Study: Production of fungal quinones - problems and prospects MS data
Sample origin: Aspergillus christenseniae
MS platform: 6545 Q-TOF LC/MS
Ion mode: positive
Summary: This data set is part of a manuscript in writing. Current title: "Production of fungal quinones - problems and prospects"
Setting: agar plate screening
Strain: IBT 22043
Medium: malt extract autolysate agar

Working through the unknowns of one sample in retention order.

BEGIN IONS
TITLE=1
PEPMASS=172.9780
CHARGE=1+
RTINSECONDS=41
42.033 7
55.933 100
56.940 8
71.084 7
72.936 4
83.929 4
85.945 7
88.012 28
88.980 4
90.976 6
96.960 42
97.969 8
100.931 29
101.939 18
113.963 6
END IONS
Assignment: Reads as inorganic or metal-containing ion. Estimated probability 0.80.

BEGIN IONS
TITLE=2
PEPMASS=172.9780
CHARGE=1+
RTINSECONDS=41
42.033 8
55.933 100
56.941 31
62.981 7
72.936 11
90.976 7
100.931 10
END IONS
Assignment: Reads as inorganic or metal-containing ion. Estimated probability 0.80.

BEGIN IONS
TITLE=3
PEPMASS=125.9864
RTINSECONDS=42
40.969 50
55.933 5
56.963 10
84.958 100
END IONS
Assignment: Reads as inorganic or metal-containing ion. Estimated probability 0.80.

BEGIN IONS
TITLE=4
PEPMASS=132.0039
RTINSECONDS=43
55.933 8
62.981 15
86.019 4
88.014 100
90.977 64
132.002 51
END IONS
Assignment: Reads as inorganic or metal-containing ion. A better scan would help confirm this. Estimated probability 0.78.

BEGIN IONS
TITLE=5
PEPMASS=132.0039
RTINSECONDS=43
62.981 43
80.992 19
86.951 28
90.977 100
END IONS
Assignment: Reads as inorganic or metal-containing ion. Estimated probability 0.80.

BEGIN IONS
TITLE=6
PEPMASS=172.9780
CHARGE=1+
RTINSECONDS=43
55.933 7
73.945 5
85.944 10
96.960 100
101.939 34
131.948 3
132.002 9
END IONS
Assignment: Reads as inorganic or metal-containing ion. Estimated probability 0.80.

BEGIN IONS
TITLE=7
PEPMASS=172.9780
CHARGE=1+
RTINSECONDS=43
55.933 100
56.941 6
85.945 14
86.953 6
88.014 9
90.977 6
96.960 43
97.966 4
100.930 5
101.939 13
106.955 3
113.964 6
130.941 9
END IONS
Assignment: Reads as inorganic or metal-containing ion. Estimated probability 0.80.

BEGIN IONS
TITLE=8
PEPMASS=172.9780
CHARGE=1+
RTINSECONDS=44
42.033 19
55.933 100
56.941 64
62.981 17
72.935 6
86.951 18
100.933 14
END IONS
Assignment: Reads as inorganic or metal-containing ion. Estimated probability 0.80.

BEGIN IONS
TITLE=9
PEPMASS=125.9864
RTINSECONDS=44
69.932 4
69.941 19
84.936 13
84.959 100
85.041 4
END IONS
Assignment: Reads as inorganic or metal-containing ion. Estimated probability 0.65.

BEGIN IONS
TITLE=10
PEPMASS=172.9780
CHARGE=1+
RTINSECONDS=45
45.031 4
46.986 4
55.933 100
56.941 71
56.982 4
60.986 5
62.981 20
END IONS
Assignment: Reads as inorganic or metal-containing ion. Estimated probability 0.80.

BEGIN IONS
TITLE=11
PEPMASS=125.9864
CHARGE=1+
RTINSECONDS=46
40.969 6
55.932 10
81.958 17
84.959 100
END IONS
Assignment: Reads as inorganic or metal-containing ion. Estimated probability 0.65.

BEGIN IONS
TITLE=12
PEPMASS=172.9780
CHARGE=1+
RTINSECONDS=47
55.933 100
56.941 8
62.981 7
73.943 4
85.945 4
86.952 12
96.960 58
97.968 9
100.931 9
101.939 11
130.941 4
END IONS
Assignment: Reads as inorganic or metal-containing ion. Estimated probability 0.80.

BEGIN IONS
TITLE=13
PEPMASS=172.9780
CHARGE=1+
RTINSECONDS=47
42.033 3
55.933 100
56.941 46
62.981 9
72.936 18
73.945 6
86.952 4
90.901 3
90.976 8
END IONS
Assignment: Reads as inorganic or metal-containing ion. Estimated probability 0.80.

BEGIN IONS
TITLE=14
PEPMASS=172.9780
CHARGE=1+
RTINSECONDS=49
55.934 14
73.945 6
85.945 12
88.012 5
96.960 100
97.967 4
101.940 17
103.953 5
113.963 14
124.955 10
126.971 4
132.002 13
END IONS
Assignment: Reads as inorganic or metal-containing ion. Estimated probability 0.80.

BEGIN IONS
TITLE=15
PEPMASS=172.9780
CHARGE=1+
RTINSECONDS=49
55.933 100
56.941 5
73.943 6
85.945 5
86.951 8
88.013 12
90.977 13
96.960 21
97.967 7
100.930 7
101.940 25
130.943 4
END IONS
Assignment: Reads as inorganic or metal-containing ion. Estimated probability 0.80.

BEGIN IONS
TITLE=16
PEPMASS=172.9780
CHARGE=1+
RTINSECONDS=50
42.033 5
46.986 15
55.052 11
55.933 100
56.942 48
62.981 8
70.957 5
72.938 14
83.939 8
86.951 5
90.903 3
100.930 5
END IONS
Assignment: Reads as inorganic or metal-containing ion. Estimated probability 0.80.

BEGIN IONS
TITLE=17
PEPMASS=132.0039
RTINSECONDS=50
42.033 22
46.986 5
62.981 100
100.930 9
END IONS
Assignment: Reads as inorganic or metal-containing ion. Estimated probability 0.65.

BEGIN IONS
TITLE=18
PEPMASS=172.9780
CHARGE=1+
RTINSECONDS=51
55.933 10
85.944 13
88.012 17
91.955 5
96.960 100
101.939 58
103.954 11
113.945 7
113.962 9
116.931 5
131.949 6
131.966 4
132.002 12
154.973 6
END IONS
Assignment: Reads as inorganic or metal-containing ion. Estimated probability 0.80.

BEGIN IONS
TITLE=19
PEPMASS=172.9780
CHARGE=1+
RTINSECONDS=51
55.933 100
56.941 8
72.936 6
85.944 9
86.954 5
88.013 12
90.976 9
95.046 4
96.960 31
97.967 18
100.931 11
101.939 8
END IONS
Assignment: Reads as inorganic or metal-containing ion. Estimated probability 0.80.
